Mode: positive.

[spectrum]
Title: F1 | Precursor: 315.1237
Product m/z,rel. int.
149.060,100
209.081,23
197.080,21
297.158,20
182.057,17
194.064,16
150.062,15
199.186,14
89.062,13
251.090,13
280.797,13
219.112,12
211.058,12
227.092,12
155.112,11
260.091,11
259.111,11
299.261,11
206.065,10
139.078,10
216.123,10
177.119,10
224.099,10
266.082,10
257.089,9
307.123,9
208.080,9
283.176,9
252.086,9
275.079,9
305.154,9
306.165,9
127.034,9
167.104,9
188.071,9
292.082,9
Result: Best ion formula, uncertain: C18H19O5+. Confidence 0.58. tR 134 s.
Fragment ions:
- 251.090: C13H15O5+
- 227.092: C11H15O5+
- 211.058: C10H11O5+
- 209.081: C11H13O4+
- 197.080: C10H13O4+
- 149.060: C9H9O2+

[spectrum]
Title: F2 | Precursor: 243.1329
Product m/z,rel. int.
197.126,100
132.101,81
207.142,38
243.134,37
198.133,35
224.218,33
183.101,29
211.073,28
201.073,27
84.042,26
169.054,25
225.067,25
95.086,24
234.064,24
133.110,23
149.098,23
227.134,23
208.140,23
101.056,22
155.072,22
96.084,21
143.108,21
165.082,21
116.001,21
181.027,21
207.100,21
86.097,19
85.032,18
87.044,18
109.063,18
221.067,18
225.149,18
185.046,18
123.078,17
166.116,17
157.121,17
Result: Best ion formula, uncertain: C11H19N2O4+. A better scan would help confirm this. Some main peaks are unassigned, so the spectrum may be mixed. tR 130 s.

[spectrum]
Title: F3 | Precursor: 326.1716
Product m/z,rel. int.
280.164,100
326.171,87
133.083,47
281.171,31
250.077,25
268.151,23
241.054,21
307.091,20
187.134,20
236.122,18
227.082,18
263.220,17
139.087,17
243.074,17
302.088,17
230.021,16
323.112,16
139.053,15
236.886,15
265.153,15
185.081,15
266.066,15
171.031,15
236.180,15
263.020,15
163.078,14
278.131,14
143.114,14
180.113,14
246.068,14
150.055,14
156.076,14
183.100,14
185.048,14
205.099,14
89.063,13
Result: Losses from the precursor: CH2O2 to 280.164, C6H10O4 to 180.113. No formula scored well. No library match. tR 131 s.

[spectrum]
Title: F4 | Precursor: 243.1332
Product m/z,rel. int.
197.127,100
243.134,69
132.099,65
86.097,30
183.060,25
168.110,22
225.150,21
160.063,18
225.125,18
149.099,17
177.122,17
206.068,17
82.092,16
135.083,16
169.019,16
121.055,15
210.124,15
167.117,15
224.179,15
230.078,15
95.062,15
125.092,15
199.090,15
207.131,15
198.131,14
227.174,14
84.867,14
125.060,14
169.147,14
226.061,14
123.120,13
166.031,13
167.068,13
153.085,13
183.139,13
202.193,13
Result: Best ion formula, uncertain: C11H19N2O4+. A better scan would help confirm this. Some main peaks are unassigned, so the spectrum may be mixed. tR 135 s.

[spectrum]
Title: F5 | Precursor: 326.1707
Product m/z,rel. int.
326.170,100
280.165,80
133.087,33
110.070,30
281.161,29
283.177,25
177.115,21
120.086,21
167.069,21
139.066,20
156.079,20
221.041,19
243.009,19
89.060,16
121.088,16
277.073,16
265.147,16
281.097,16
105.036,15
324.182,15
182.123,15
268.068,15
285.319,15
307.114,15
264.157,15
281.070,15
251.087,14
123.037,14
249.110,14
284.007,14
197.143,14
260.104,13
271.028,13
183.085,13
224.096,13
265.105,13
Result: Best ion formula, uncertain: C15H24N3O5+. The call may need more than this one scan. tR 129 s.

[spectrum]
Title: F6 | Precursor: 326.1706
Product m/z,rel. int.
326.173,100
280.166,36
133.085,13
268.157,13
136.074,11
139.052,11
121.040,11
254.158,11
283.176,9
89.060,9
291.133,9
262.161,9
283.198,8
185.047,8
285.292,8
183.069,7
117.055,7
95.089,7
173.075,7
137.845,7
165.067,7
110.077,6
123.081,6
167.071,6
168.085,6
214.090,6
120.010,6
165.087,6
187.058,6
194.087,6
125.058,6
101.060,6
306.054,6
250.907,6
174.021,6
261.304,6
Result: Losses from the precursor: H2O + NH3 to 291.133, CH2O2 to 280.166. By mass alone: 89.060 C4H9O2+. Formula candidates: C15H24N3O5+ (score 0.32, explains 59%). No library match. tR 132 s.

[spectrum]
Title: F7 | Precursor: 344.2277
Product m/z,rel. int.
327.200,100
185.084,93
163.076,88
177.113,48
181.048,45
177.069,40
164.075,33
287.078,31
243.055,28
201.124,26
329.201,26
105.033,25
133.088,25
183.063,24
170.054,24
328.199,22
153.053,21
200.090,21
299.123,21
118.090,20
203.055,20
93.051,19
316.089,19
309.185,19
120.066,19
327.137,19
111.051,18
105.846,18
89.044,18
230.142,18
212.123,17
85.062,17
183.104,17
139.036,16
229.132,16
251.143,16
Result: The ion is C14H34NO8+. A better scan would help confirm this. tR 131 s.

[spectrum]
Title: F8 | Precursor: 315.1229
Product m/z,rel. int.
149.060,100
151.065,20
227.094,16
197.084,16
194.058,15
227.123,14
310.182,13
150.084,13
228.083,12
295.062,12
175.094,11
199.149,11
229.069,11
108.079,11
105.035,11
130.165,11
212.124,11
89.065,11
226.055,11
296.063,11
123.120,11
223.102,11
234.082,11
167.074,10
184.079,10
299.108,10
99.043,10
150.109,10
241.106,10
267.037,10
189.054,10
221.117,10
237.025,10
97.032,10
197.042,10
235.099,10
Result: Best ion formula, uncertain: C18H19O5+. Some main peaks are unassigned, so the spectrum may be mixed. tR 131 s.

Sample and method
Organism or sample type: Homo sapiens
Acquired on: maXis (Bruker Daltonics maXis series)
Preparation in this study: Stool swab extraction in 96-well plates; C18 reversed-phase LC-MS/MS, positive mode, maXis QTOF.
Material: human stool
Data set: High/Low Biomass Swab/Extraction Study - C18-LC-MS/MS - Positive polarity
Tags: HighBiomass, LowBiomass
Repository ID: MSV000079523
